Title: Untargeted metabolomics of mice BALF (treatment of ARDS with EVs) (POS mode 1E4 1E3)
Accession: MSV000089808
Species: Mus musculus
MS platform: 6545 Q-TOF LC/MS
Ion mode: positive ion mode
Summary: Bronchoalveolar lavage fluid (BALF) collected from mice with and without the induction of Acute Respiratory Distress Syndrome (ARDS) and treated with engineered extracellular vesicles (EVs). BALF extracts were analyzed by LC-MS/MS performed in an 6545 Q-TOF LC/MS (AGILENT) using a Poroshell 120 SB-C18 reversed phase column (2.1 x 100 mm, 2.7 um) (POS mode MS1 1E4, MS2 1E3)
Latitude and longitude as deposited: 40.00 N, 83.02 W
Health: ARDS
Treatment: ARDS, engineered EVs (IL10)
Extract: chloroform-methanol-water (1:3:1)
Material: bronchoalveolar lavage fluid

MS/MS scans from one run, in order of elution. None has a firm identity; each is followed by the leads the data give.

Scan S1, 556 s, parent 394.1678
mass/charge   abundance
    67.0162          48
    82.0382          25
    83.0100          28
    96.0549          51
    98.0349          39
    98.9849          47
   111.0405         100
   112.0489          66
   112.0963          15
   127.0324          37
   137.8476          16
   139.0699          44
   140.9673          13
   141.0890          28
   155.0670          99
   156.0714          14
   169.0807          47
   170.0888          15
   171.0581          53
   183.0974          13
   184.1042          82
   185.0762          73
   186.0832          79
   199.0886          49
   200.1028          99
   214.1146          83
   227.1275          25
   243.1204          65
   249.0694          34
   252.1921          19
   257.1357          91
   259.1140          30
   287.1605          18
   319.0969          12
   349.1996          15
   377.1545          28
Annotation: No annotation.

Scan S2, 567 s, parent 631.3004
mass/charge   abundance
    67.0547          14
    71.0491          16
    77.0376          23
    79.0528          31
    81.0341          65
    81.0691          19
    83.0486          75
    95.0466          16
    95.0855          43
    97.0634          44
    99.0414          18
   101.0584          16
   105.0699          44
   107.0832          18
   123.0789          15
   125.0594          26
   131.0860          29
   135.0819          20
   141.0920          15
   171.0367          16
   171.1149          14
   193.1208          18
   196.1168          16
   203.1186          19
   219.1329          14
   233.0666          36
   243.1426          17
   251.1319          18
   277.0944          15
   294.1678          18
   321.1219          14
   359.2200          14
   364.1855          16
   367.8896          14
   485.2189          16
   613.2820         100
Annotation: No annotation.

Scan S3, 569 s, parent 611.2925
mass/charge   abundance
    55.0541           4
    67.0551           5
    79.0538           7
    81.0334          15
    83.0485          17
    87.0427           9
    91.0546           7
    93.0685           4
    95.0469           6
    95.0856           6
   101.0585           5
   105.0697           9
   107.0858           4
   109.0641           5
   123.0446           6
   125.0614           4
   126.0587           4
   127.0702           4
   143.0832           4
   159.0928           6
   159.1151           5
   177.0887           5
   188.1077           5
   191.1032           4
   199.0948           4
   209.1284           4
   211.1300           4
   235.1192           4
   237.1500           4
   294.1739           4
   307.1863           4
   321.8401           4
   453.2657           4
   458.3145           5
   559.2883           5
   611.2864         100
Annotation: Not annotated.

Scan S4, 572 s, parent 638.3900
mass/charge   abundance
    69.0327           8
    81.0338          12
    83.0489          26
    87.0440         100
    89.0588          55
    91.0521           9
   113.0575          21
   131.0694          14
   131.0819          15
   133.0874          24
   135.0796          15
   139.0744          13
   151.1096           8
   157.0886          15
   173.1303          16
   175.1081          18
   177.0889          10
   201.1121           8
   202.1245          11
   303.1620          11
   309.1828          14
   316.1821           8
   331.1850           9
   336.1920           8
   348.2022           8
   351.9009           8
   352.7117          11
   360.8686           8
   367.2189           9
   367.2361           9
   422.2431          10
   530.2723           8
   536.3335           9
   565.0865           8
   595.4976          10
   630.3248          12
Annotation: No confident match or formula.

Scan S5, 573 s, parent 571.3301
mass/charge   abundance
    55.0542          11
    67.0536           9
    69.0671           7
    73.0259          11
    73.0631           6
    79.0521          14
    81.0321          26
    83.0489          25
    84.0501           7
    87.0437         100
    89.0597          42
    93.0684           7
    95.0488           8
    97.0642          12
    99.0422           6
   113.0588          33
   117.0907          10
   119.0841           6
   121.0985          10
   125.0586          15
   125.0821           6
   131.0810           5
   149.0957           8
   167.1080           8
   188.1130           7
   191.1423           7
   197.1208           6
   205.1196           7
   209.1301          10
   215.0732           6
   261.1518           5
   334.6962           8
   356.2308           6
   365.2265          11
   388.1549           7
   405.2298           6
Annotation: Unassigned.

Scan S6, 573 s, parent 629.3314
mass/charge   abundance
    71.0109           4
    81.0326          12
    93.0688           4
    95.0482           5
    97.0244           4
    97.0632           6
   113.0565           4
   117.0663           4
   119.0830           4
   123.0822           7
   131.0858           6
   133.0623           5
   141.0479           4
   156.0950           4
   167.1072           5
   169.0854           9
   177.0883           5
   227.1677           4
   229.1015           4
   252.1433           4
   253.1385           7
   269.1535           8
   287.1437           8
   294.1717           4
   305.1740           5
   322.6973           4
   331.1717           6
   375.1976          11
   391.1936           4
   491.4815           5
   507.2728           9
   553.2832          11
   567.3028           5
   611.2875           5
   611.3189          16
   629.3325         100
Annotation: Mass differences fit H2O to 611.3189.

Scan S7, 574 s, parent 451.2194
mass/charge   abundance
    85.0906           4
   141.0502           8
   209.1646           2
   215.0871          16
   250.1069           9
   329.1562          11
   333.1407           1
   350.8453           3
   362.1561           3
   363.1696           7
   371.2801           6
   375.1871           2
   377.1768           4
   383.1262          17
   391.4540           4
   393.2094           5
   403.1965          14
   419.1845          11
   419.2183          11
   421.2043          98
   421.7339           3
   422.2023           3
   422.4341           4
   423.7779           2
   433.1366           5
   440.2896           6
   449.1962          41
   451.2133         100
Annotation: Ion formula probably C24H32N2NaO5+.

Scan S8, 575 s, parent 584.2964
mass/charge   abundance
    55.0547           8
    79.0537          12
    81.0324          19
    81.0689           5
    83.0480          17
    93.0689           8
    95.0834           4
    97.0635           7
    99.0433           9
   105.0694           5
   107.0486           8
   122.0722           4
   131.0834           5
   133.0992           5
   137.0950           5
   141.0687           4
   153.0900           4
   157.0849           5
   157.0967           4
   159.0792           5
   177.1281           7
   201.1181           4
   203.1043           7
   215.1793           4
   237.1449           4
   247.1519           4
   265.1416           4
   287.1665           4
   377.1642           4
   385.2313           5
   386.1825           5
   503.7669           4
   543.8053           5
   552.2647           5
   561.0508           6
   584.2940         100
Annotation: Unknown.

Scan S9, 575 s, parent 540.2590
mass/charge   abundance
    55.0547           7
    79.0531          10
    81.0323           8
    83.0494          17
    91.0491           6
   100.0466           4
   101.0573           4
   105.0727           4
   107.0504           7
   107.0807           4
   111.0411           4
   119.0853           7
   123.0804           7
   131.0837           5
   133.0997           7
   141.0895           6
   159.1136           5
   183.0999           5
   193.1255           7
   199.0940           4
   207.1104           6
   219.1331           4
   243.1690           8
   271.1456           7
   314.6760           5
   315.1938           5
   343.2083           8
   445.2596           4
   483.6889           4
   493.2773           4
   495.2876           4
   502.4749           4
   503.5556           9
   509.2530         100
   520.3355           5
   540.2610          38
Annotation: No confident match or formula.

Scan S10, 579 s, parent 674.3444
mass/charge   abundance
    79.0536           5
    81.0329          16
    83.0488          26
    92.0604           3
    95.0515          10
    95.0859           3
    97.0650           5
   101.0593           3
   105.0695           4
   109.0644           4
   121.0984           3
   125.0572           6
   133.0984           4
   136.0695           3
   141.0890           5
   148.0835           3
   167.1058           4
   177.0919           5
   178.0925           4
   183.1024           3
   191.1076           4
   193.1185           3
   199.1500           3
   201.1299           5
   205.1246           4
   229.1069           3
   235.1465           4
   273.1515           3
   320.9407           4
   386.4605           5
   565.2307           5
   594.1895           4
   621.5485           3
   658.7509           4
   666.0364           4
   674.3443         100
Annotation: Unknown.

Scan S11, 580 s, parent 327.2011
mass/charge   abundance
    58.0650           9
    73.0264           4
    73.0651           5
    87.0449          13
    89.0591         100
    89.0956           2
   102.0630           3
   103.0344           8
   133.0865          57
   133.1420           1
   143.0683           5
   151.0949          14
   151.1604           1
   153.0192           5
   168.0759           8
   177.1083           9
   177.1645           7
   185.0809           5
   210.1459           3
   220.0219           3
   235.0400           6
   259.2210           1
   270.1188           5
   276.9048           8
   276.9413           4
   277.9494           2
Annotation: Unassigned.

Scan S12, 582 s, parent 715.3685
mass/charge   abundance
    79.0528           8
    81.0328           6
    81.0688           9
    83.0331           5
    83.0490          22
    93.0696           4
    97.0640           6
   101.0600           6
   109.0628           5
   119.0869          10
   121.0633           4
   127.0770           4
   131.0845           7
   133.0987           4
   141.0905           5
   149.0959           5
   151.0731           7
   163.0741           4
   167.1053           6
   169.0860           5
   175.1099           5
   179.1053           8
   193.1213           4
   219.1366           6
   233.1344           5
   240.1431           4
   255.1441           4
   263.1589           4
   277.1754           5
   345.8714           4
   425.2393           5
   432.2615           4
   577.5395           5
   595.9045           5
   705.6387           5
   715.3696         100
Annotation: Not annotated.

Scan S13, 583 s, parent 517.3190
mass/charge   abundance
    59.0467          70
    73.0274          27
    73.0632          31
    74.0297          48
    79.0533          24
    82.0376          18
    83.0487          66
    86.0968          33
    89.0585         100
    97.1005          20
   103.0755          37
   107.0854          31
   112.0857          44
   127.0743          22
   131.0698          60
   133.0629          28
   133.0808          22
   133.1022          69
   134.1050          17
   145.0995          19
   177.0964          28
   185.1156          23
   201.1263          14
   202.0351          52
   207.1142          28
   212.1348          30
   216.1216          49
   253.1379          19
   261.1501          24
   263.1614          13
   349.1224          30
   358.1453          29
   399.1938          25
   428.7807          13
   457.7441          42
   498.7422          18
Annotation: Unassigned.

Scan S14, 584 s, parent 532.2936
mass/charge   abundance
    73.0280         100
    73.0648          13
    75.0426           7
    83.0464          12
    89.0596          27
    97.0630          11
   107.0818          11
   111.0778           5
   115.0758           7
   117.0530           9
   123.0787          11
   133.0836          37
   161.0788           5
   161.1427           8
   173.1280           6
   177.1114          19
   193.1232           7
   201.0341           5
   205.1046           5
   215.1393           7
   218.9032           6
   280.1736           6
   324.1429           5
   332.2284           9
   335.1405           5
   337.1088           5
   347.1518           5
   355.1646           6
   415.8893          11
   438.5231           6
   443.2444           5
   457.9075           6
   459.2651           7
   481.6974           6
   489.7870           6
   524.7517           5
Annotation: Unassigned.

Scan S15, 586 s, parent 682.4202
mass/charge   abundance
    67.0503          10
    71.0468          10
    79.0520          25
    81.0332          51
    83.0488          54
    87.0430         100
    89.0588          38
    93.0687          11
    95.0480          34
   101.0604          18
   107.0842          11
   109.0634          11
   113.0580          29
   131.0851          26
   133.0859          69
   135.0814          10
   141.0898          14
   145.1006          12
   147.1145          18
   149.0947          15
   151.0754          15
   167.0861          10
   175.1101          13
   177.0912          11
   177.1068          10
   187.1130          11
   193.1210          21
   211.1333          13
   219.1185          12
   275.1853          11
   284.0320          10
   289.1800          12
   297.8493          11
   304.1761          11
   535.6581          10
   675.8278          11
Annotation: Ion formula probably C29H64NO16+. The call may need more than this one scan.
Peak formulas, by exact mass: 81.0332 C5H5O+; 83.0488 C5H7O+; 87.0430 C4H7O2+; 89.0588 C4H9O2+; 93.0687 C7H9+; 95.0480 C6H7O+; 107.0842 C8H11+; 109.0634 C7H9O+; 131.0851 C10H11+; 133.0859 C6H13O3+; 141.0898 C8H13O2+; 145.1006 C11H13+; 149.0947 C10H13O+; 151.0754 C9H11O2+; 175.1101 C12H15O+; 193.1210 C12H17O2+; 211.1333 C15H17N+•; 275.1853 C14H27O5+; 289.1800 C18H25O3+

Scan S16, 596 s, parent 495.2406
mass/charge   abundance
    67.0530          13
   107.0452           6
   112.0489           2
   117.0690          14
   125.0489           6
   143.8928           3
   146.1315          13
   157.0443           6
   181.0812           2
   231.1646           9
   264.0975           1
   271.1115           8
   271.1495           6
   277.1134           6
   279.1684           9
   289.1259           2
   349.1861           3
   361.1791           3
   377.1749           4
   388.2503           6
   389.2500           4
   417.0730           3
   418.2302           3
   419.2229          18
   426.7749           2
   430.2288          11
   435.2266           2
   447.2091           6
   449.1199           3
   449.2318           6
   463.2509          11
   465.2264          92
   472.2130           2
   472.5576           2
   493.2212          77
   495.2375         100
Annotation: Unassigned.
